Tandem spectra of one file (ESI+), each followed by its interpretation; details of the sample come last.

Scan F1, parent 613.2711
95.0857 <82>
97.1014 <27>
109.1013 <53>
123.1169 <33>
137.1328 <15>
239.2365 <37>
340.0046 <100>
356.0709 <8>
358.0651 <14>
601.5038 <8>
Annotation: By mass alone: 137.1328 C10H17+, 123.1169 C9H15+, 109.1013 C8H13+, 97.1014 C7H13+, 95.0857 C7H11+. RT = 49.0 min

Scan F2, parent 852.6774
227.2005 <98> "C14H27O2+"
255.2317 <31> "C16H31O2+"
283.2632 <100> "C18H35O2+"
368.3522 <8> "C23H46NO2+"
369.3557 <5>
Annotation: Likely CCCCCCCCCCCCCCCC(=O)OCCOCCOCCOCCOCCOCCOCCOCCOCCOC(=O)CCCCCCCCCCC or a close isomer (C46H90O12, [M+NH4]+). Confidence 0.77. RT = 51.3 min.
Candidates for C46H90O12 [M+NH4]+, with the chance of each: 77% CCCCCCCCCCCCCCCC(=O)OCCOCCOCCOCCOCCOCCOCCOCCOCCOC(=O)CCCCCCCCCCC; 23% not listed

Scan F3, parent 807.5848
184.0730 <100> "C5H15NO4P+"
185.0766 <14>
233.0683 <32> "C8H14N2O4P+"
720.4606 <8>
Annotation: Likely the lipid PC 34:2;O2 (C42H80NO10P, [M+NH4]+). Confidence 0.84. RT = 51.0 min

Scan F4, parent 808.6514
184.0733 <19> "C9H12O4+•"
227.2005 <95> "C14H27O2+"
255.2318 <34> "C16H31O2+"
283.2632 <100> "C18H35O2+"
Annotation: Likely CCCCCCCCCCCCCCCC(=O)OCCOCCOCCOCCOCCOCCOCCOCCOC(=O)CCCCCCCCCCC or a close isomer (C44H86O11, [M+NH4]+). Class: Glycerolipids. Confidence 0.79. RT = 52.2 min.
Candidates for C44H86O11 [M+NH4]+, with the chance of each: 79% CCCCCCCCCCCCCCCC(=O)OCCOCCOCCOCCOCCOCCOCCOCCOC(=O)CCCCCCCCCCC; 21% not listed

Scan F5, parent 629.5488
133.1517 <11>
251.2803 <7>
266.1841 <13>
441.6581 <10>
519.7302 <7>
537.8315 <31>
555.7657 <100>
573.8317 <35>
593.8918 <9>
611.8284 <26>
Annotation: Composition C41H73O4+; not identified further. A better scan would help confirm this. RT = 51.7 min

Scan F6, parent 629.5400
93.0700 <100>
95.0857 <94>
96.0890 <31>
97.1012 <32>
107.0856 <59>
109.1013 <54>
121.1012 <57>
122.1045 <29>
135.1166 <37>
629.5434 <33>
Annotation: By mass alone: 135.1166 C10H15+, 121.1012 C9H13+, 109.1013 C8H13+, 107.0856 C8H11+, 97.1012 C7H13+, 95.0857 C7H11+, 93.0700 C7H9+. RT = 49.6 min

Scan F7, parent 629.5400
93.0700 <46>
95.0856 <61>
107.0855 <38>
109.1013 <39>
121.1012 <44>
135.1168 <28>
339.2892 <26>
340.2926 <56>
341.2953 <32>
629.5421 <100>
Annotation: By mass alone: 135.1168 C10H15+, 121.1012 C9H13+, 109.1013 C8H13+, 107.0855 C8H11+, 95.0856 C7H11+, 93.0700 C7H9+. RT = 50.7 min

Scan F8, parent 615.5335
93.0700 <32> "C7H9+"
95.0856 <46> "C7H11+"
107.0856 <27> "C8H11+"
109.1012 <35> "C8H13+"
121.1012 <30> "C9H13+"
123.1169 <16> "C9H15+"
135.1168 <18> "C10H15+"
327.2890 <26> "C20H39O3+"
341.3048 <100> "C21H41O3+"
615.5328 <53> "precursor"
Annotation: Best ion formula, uncertain: C40H71O4+. Confidence 0.87. RT = 52.1 min

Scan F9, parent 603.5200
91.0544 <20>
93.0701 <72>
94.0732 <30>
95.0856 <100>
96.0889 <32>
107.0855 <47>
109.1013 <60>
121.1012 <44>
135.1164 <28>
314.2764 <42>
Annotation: By mass alone: 135.1164 C10H15+, 121.1012 C9H13+, 109.1013 C8H13+, 107.0855 C8H11+, 95.0856 C7H11+, 93.0701 C7H9+, 91.0544 C7H7+. Commonly read as 91.0544 (benzyl or tropylium), though other structures fit. RT = 50.0 min

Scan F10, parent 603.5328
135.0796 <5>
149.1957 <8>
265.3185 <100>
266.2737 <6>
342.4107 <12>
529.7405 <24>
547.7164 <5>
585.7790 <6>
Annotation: Composition C39H71O4+; not identified further. A better scan would help confirm this. RT = 52.1 min

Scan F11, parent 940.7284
227.2655 <53>
255.2899 <25>
283.3358 <100> "C20H43+"
923.9755 <7>
Annotation: Tentatively CCCCCCCCCCCCCCCC(=O)OCCOCCOCCOCCOCCOCCOCCOCCOCCOCCOCCOC(=O)CCCCCCCCCCC or a related isomer (C50H98O14, [M+NH4]+). Class: Glycerolipids. A better scan would help confirm this. Confidence 0.57. RT = 49.6 min.
Candidates for C50H98O14 [M+NH4]+, with the chance of each: 57% CCCCCCCCCCCCCCCC(=O)OCCOCCOCCOCCOCCOCCOCCOCCOCCOCCOCCOC(=O)CCCCCCCCCCC; 43% not listed

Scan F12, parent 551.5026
95.0856 <48> "C7H11+"
97.1012 <14> "C7H13+"
109.1012 <29> "C8H13+"
111.1169 <5> "C8H15+"
123.1168 <19> "C9H15+"
137.1324 <9> "C10H17+"
151.1481 <4> "C11H19+"
221.2261 <5> "C16H29+"
239.2368 <27> "C16H31O+"
551.5032 <100> "precursor"
Annotation: Composition C35H67O4+; not identified further. Class: Glycerolipids. Confidence 1.00. RT = 49.4 min

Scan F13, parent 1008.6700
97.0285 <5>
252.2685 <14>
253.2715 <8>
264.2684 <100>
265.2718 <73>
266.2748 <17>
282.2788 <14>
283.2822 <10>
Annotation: C52H96NO17+; most likely C52H97NO18 as [M+H-H2O]+. No structure assigned. The selected precursor is its M+2 isotope peak. Confidence 0.73. RT = 50.4 min

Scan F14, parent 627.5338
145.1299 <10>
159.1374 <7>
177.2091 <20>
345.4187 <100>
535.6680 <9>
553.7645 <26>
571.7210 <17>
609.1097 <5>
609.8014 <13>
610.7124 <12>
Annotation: Best ion formula, uncertain: C41H71O4+. RT = 49.4 min

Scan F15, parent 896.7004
227.2005 <97> "C14H27O2+"
255.2318 <42> "C16H31O2+"
283.2633 <100> "C18H35O2+"
Annotation: Tentatively CCCCCCCCCCCCCCCC(=O)OCCOCCOCCOCCOCCOCCOCCOCCOCCOCCOC(=O)CCCCCCCCCCC or a related isomer (C48H94O13, [M+NH4]+). Class: Glycerolipids. Confidence 0.59. RT = 50.4 min.
Candidates for C48H94O13 [M+NH4]+, with the chance of each: 59% CCCCCCCCCCCCCCCC(=O)OCCOCCOCCOCCOCCOCCOCCOCCOCCOCCOC(=O)CCCCCCCCCCC; 41% not listed

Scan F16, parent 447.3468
121.0284 <8> "C7H5O2+"
149.0234 <61> "C8H5O3+"
149.0598 <100> "C9H9O2+"
150.0631 <4>
161.0962 <10> "C11H13O+"
179.1067 <23> "C11H15O2+"
429.3722 <14>
Annotation: Best ion formula, uncertain: C28H47O4+. Confidence 0.84. RT = 49.2 min

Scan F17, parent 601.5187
95.0856 <72> "C7H11+"
97.1012 <27> "C7H13+"
107.0854 <15> "C8H11+"
109.1012 <39> "C8H13+"
121.1011 <31> "C9H13+"
123.1168 <17> "C9H15+"
135.1167 <28> "C10H15+"
265.2523 <20> "C18H33O+"
339.2892 <17> "C21H39O3+"
601.5179 <100> "precursor"
Annotation: C39H69O4+; most likely C39H70O5 as [M+H-H2O]+. No structure assigned. Confidence 0.84. RT = 48.4 min

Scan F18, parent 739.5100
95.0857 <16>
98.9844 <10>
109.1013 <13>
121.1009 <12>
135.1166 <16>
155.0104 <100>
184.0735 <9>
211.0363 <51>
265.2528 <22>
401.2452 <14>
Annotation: By mass alone: 135.1166 C10H15+, 121.1009 C9H13+, 109.1013 C8H13+, 95.0857 C7H11+. RT = 50.1 min

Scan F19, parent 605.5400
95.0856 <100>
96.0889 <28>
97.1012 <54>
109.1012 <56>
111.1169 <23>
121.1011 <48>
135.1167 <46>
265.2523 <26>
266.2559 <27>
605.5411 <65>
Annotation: By mass alone: 135.1167 C10H15+, 121.1011 C9H13+, 111.1169 C8H15+, 109.1012 C8H13+, 97.1012 C7H13+, 95.0856 C7H11+. RT = 50.7 min

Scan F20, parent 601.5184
93.0700 <22> "C7H9+"
95.0856 <83> "C7H11+"
97.1012 <27> "C7H13+"
107.0855 <19> "C8H11+"
109.1012 <49> "C8H13+"
121.1012 <38> "C9H13+"
123.1169 <23> "C9H15+"
135.1167 <30> "C10H15+"
339.2894 <50> "C21H39O3+"
601.5183 <100> "precursor"
Annotation: C39H69O4+; most likely C39H70O5 as [M+H-H2O]+. No structure assigned. Confidence 0.82. RT = 49.5 min

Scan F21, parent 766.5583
93.0696 <7> "C7H9+"
95.0860 <9> "C7H11+"
109.1014 <5> "C8H13+"
155.0104 <8> "C3H8O5P+"
184.0730 <100> "C5H15NO4P+"
185.0765 <18>
211.0381 <8>
377.2697 <9> "C23H37O4+"
493.2352 <6>
605.3643 <8>
Annotation: A weak lead: PE 35:0;O2, C40H80NO10P, [M+H]+. Confidence 0.63. RT = 51.1 min

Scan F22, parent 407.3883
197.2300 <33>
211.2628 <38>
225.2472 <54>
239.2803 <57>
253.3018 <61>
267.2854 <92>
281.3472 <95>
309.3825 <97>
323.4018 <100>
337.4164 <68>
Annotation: Composition C27H51O2+; not identified further. A better scan would help confirm this. Some main peaks are unassigned, so the spectrum may be mixed. RT = 49.6 min

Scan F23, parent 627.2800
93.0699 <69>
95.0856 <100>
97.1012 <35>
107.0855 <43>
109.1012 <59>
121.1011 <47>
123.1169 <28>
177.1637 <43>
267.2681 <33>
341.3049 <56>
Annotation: By mass alone: 123.1169 C9H15+, 121.1011 C9H13+, 109.1012 C8H13+, 107.0855 C8H11+, 97.1012 C7H13+, 95.0856 C7H11+, 93.0699 C7H9+. Candidate ion formulas, none certain: C34H43O11+, score 0.22. RT = 51.9 min

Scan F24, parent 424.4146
95.0857 <15> "C7H11+"
97.1010 <9> "C7H13+"
155.1067 <24> "C9H15O2+"
270.3157 <20> "C18H40N+"
340.3568 <20> "C22H46NO+ (loss of C5H8O)"
368.1124 <17>
369.0885 <67>
382.3700 <11> "C24H48NO2+ (loss of C3H6)"
406.4043 <24> "C27H52NO+ (loss of H2O)"
424.4164 <100> "precursor"
Annotation: Best ion formula, uncertain: C27H54NO2+. Confidence 0.58. RT = 48.7 min

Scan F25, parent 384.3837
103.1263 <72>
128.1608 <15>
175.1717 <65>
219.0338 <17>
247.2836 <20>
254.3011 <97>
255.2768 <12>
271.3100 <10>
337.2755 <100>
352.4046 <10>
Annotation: Composition C24H50NO2+; not identified further. Some main peaks are unassigned, so the spectrum may be mixed. RT = 51.0 min

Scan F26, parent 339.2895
95.0856 <15> "C7H11+"
97.1012 <12> "C7H13+"
109.1012 <10> "C8H13+"
111.1169 <5> "C8H15+"
121.1011 <10> "C9H13+"
135.1167 <12> "C10H15+"
149.1323 <6> "C11H17+"
247.2417 <4> "C18H31+ (loss of C3H8O3)"
265.2523 <5> "C18H33O+ (loss of C3H6O2)"
339.2894 <100> "precursor"
Annotation: C21H39O3+; most likely C21H40O4 as [M+H-H2O]+. No structure assigned. Confidence 0.84. RT = 49.4 min

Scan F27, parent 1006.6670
252.2688 <12> "C17H34N+"
264.2689 <100> "C18H34N+"
265.2723 <7>
282.2794 <15> "C18H36NO+"
502.4989 <5> "C34H64NO+"
504.5146 <6> "C34H66NO+"
520.5090 <10>
Annotation: Tentatively iGb3Cer d18:1/16:0, CCCCCCCCCCCCCC=CC(O)C(COC1OC(CO)C(OC2OC(CO)C(O)C(OC3OC(CO)C(O)C(O)C3O)C2O)C(O)C1O)NC(=O)CCCCCCCCCCCCCCC or a related isomer (C52H97NO18, [M+H-H2O]+). Confidence 0.53. RT = 50.3 min.
Candidates for C52H97NO18 [M+H-H2O]+, with the chance of each: 24% CCCCCCCCCCCCCC=CC(O)C(COC1OC(CO)C(OC2OC(CO)C(OC3OC(CO)C(O)C(O)C3O)C(O)C2O)C(O)C1O)NC(=O)CCCCCCCCCCCCCCC; 6% iGb3Cer d18:1/16:0, CCCCCCCCCCCCCC=CC(O)C(COC1OC(CO)C(OC2OC(CO)C(O)C(OC3OC(CO)C(O)C(O)C3O)C2O)C(O)C1O)NC(=O)CCCCCCCCCCCCCCC; 4% CCCCCCCCCCCCCC=CC(O)C(COC1OC(COC2OC(COC3OC(CO)C(O)C(O)C3O)C(O)C(O)C2O)C(O)C(O)C1O)NC(=O)CCCCCCCCCCCCCCC; 66% not listed

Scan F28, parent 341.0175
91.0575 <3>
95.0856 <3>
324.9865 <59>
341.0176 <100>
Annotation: Candidate ion formulas, none certain: C14H14ClN2O2S2+, score 0.27. RT = 51.3 min

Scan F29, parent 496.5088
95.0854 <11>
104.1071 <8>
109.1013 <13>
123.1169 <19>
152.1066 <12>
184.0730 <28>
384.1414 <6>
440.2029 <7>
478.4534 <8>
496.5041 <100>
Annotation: By mass alone: 123.1169 C9H15+, 109.1013 C8H13+, 104.1071 C5H14NO+, 95.0854 C7H11+. Commonly read as 104.1071 (choline), though other structures fit. RT = 48.9 min

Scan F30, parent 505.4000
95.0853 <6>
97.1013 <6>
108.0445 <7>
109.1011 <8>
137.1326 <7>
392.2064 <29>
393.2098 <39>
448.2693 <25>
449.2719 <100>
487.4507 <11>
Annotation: By mass alone: 137.1326 C10H17+, 109.1011 C8H13+, 97.1013 C7H13+, 95.0853 C7H11+. RT = 49.8 min

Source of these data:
Organism: Homo sapiens
Instrument: LTQ Orbitrap Velos
Treatment: mock infection
Material: primary human airway epithelial cells
Method: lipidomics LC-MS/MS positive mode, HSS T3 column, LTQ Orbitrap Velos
Time: 24 h
Study: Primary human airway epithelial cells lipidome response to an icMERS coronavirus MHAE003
